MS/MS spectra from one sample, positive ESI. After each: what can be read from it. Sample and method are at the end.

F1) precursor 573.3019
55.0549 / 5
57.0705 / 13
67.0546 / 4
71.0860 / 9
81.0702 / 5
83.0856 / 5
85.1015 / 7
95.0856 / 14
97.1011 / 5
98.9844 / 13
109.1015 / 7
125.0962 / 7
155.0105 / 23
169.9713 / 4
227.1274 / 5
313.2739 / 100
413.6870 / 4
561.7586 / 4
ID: Probably LPI 16:0, C25H49O12P, as [M+H]+. Observed at 293 s.
Fragment ions: 55.0549 = C4H7+; 57.0705 = C4H9+; 71.0860 = C5H11+; 81.0702 = C6H9+; 83.0856 = C6H11+; 85.1015 = C6H13+; 95.0856 = C7H11+; 97.1011 = C7H13+; 98.9844 = H4O4P+; 109.1015 = C8H13+; 125.0962 = C8H13O+; 155.0105 = C3H8O5P+; 227.1274 = C12H19O4+; 313.2739 = C19H37O3+

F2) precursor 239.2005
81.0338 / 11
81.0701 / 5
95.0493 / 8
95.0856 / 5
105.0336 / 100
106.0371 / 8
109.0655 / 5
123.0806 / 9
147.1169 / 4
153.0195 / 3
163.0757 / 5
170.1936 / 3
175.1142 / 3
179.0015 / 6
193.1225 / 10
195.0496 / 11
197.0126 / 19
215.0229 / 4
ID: Composition C15H27O2+; not identified further. A better scan would help confirm this. Observed at 297 s.

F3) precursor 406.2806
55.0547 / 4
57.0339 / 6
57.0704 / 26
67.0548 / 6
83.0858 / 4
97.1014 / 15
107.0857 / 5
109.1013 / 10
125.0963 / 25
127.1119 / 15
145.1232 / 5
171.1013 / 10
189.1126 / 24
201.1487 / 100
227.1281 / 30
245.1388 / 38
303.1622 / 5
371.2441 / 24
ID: Tentative composition C20H40NO7+. Observed at 295 s.
Fragment ions: 57.0339 = C3H5O+; 57.0704 = C4H9+; 67.0548 = C5H7+; 97.1014 = C7H13+; 107.0857 = C8H11+; 109.1013 = C8H13+; 125.0963 = C8H13O+; 127.1119 = C8H15O+; 145.1232 = C8H17O2+; 171.1013 = C9H15O3+; 189.1126 = C9H17O4+; 201.1487 = C11H21O3+; 245.1388 = C12H21O5+; 371.2441 = C20H35O6+ loss of H2O + NH3

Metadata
Species: Homo sapiens
Mass spectrometer: Q Exactive
Material: skin swab
Dataset: Pharm vs Control Skin study
